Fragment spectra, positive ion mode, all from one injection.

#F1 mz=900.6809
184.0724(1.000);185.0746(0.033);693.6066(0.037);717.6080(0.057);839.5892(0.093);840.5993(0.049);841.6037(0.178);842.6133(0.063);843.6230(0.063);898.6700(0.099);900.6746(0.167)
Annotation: Tentatively the lipid PC O-46:8 (C54H94NO7P, [M+H]+). A better scan would help confirm this. Retention 10.2 min.
Peaks:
- 843.6230 C51H88O7P+ loss of C3H7N

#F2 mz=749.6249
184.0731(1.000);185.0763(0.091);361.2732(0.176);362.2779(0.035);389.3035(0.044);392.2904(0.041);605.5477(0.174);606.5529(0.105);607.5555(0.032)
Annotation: Tentatively the lipid PC O-34:0 (C42H86NO7P, [M+H]+). The selected precursor is its M+1 isotope peak. Retention 9.9 min.

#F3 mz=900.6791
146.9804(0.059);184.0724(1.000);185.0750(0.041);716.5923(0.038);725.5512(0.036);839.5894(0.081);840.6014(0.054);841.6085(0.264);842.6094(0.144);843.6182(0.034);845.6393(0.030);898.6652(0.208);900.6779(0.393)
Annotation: Tentatively the lipid PC O-46:8 (C54H94NO7P, [M+H]+). A better scan would help confirm this. Retention 9.7 min.
Peaks:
- 841.6085 C51H86O7P+ loss of C3H9N
- 900.6779 precursor

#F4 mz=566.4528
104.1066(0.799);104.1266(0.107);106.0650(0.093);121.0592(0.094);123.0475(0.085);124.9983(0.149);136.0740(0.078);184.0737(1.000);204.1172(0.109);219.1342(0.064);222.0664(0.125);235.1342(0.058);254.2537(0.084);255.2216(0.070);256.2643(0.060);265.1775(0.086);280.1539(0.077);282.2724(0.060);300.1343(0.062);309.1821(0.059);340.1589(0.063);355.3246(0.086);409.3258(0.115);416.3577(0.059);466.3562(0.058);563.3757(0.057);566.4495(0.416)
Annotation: Tentatively the lipid LPC O-22:0 (C30H64NO6P, [M+H]+). Retention 9.8 min.
Peaks:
- 104.1066 C5H14NO+
- 106.0650 C7H8N+
- 309.1821 C14H30O5P+
- 566.4495 precursor

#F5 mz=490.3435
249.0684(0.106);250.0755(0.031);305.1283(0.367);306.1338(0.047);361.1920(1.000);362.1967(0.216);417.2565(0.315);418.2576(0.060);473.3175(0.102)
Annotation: Ion formula probably C29H49NO3P+. Likely class: Benzene and substituted derivatives. A better scan would help confirm this. Retention 9.8 min.
Peaks:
- 305.1283 C17H22O3P+
- 361.1920 C21H30O3P+
- 473.3175 C29H46O3P+ loss of NH3
Ranked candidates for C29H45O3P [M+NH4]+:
- 0.29 bis(2,4-ditert-butylphenyl) methyl phosphite, COP(Oc1ccc(C(C)(C)C)cc1C(C)(C)C)Oc1ccc(C(C)(C)C)cc1C(C)(C)C
- 0.08 CC(C)(C)c1ccc(OP(C)(=O)Oc2ccc(C(C)(C)C)cc2C(C)(C)C)c(C(C)(C)C)c1
- 0.63 something else

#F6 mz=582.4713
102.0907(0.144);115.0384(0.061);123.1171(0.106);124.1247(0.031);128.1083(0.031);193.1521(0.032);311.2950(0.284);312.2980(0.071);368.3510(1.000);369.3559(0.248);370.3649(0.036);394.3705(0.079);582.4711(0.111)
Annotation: Composition C34H64NO6+; not identified further. A better scan would help confirm this. Retention 9.7 min.
Peaks:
- 102.0907 C5H12NO+
- 115.0384 C5H7O3+
- 123.1171 C9H15+
- 311.2950 C20H39O2+
- 368.3510 C23H46NO2+
- 582.4711 precursor

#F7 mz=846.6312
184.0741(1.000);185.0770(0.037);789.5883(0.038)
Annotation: Ion formula probably C50H89NO7P+. A better scan would help confirm this. Retention 9.9 min.

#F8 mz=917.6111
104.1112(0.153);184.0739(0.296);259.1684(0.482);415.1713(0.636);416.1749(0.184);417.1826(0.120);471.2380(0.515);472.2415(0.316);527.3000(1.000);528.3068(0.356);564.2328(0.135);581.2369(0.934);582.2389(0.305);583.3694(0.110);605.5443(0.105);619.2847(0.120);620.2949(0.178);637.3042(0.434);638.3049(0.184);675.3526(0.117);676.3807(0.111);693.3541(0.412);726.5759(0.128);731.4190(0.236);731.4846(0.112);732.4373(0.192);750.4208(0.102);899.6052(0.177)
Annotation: Tentatively CC(C)(C)c1cc(CCC(=O)OCC(CO)(COC(=O)CCc2cc(C(C)(C)C)c(O)c(C(C)(C)C)c2)COC(=O)CCc2cc(C(C)(C)C)c(O)c(C(C)(C)C)c2)cc(C(C)(C)C)c1O (C56H84O10, [M+H]+). A better scan would help confirm this. Retention 10.1 min.
Peaks:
- 259.1684 C17H23O2+
- 417.1826 C30H25O2+
- 471.2380 C27H35O7+
- 527.3000 C31H43O7+
- 528.3068 C31H44O7+•
- 564.2328 C32H36O9+•
- 581.2369 C32H37O10+
- 620.2949 C36H44O9+•
- 675.3526 C40H51O9+
- 726.5759 C46H78O6+•
- 731.4846 C46H67O7+
Ranked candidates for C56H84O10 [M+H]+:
- 0.68 CC(C)(C)c1cc(CCC(=O)OCC(CO)(COC(=O)CCc2cc(C(C)(C)C)c(O)c(C(C)(C)C)c2)COC(=O)CCc2cc(C(C)(C)C)c(O)c(C(C)(C)C)c2)cc(C(C)(C)C)c1O
- 0.32 something else

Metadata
Source: Homo sapiens
Acquired on: maXis
Sample: material: sputum; extract: ethyl acetate and methanol; method: Bruker maXis Impact II, C18 reversed-phase LC-MS/MS; clinical group: cystic fibrosis
Dataset: Longitudinal CF Sputum Samples
